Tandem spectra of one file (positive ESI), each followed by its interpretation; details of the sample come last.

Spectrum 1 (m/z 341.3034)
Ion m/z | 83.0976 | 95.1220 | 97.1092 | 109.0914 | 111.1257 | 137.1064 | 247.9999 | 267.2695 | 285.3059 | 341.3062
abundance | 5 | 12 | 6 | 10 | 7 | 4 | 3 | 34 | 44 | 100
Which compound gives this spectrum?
Ion formula C21H41O3+; adduct and structure open. A better scan would help confirm this. Retention time: 3916 s.

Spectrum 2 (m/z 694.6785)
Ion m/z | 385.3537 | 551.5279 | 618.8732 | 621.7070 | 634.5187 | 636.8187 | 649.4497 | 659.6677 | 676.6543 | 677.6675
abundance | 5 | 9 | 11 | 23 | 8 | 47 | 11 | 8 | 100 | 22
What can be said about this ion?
Likely inorganic or metal-containing ion. Retention time: 3884 s.

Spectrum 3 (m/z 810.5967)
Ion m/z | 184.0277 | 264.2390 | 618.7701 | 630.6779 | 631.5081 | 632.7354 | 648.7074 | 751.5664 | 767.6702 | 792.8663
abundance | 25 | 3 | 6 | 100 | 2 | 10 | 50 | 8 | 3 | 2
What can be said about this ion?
Tentative composition C46H85NO8P+. Much of the strong signal is not assigned to this ion. Retention time: 3926 s.

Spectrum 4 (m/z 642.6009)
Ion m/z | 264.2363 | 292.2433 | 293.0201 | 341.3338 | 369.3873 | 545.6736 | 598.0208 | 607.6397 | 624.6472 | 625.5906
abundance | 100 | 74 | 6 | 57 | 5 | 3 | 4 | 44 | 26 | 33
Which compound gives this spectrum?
Tentative composition C39H80NO5+. Much of the strong signal is not assigned to this ion. Retention time: 3905 s.

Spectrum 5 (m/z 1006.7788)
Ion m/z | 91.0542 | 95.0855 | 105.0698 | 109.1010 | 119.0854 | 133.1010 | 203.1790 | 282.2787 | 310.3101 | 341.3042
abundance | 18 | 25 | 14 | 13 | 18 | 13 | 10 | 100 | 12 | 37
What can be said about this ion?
Tentative composition C59H109NO9P+. Retention time: 3890 s.
Chance of each structure for C59H108NO9P [M+H]+: 0.25 CCCCCC=CCC=CCC=CCC=CCCCC(=O)OC(COC(=O)CCCCCCCCCCCCCCCCC)COP(=O)(O)OCCNC(=O)CCCCCCCCCCCCCCC; 0.20 CCCCCC=CCC=CCC=CCC=CCCCC(=O)OCC(COP(=O)(O)OCCNC(=O)CCCCCCCCCCCCCCC)OC(=O)CCCCCCCCCCCCCCCCC; 0.55 not listed
Peak assignments: 91.0542 = C7H7+; 95.0855 = C7H11+; 105.0698 = C8H9+; 109.1010 = C8H13+; 119.0854 = C9H11+; 133.1010 = C10H13+; 203.1790 = C15H23+; 282.2787 = C18H36NO+; 310.3101 = C20H40NO+; 341.3042 = C21H41O3+

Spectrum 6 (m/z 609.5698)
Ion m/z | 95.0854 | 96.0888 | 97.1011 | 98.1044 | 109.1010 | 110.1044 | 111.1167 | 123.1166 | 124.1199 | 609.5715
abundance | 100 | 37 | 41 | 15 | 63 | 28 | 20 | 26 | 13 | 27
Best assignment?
Tentative composition C39H75O4+. What was isolated is the M+2 isotope of that ion. Retention time: 3915 s.

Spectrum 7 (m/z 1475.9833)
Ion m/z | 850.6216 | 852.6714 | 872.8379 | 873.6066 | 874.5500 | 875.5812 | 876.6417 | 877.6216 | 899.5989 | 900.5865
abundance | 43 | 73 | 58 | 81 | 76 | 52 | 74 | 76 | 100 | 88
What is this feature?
Tentative composition C81H144NaO17P2+. What was isolated is the M+2 isotope of that ion. Retention time: 3902 s.

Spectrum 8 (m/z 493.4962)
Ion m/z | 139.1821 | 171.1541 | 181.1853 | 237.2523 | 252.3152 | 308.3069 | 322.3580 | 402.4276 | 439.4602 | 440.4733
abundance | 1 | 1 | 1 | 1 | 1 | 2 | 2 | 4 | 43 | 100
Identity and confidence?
Tentative composition C33H65O2+. This ion alone may not settle the call. Much of the strong signal is not assigned to this ion. Retention time: 3897 s.

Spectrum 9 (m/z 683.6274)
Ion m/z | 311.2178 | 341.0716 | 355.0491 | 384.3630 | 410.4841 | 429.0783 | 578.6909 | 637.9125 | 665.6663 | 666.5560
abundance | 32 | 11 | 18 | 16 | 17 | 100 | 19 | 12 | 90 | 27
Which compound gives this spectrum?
Tentative composition C41H83N2O5+. This ion alone may not settle the call. Much of the strong signal is not assigned to this ion. Retention time: 3914 s.

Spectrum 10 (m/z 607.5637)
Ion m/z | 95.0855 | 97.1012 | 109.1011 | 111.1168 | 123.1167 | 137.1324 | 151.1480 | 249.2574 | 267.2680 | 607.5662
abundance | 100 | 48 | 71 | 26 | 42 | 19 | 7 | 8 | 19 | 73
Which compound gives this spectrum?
Ion formula C39H75O4+; adduct and structure open. Retention time: 3907 s.
Peak assignments: 95.0855 = C7H11+; 97.1012 = C7H13+; 109.1011 = C8H13+; 111.1168 = C8H15+; 123.1167 = C9H15+; 137.1324 = C10H17+; 151.1480 = C11H19+; 249.2574 = C18H33+; 267.2680 = C18H35O+; 607.5662 = precursor

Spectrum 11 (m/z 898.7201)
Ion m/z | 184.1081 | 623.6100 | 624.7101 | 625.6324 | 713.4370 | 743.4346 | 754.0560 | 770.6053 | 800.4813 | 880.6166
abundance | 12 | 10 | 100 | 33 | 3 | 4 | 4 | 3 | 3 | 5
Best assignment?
Tentative composition C52H101NO8P+. A better scan would help confirm this. Retention time: 3885 s.

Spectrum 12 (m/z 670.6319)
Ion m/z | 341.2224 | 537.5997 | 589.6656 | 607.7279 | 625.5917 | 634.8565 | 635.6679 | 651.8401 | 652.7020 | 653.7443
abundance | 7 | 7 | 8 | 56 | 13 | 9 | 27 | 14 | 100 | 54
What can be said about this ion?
Tentative composition C41H84NO5+. Much of the strong signal is not assigned to this ion. Retention time: 3911 s.

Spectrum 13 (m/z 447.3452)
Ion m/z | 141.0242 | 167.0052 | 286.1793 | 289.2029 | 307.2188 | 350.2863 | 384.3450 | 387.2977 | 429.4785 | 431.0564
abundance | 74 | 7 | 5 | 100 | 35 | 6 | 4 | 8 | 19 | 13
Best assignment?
Tentative composition C28H47O4+. A better scan would help confirm this. Much of the strong signal is not assigned to this ion. Retention time: 3888 s.

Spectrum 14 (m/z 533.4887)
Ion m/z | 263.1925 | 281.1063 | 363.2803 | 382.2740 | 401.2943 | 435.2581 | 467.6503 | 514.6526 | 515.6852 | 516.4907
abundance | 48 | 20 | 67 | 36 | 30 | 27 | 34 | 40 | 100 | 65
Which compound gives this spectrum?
Tentative composition C33H66NaO3+. This ion alone may not settle the call. Retention time: 3898 s.

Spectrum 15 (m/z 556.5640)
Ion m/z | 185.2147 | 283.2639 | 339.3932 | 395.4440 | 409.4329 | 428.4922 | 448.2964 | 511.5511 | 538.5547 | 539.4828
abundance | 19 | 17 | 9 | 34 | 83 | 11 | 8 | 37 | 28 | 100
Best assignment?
Tentative composition C35H74NO3+. Much of the strong signal is not assigned to this ion. Retention time: 3896 s.

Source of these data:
Organism or sample type: Mus musculus
Acquired on: LTQ Orbitrap Velos
Method: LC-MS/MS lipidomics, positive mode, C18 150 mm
Strain: C57BL/6J
Treatment: West Nile virus E218A mutant
Material: brain cortex
Time: 2 days
Extract: MPLEx chloroform/methanol, lipid phase
Title: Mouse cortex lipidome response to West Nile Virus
Tags: omics, lipidomics, WNV
